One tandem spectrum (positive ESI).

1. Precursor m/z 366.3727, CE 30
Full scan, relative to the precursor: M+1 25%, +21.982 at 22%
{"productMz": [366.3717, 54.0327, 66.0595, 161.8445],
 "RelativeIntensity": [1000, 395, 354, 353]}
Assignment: Composition C24H48NO+; not identified further. This scan alone may not settle the call. RT 24.2 min.

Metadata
Organism or sample type: Caenorhabditis elegans
Acquired on: Thermo Orbitrap ID-X Tribrid
Study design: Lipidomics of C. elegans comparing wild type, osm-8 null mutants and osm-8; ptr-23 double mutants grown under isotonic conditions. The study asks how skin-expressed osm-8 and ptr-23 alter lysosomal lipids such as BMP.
Run details: time: day 1 adult; material: whole worms (day 1 adults); medium: NGM plates with OP50, 51 mM NaCl; method: positive mode lipidomics, C18; genotype: osm-8(dr170) ptr-23(dr180) double mutant
Study: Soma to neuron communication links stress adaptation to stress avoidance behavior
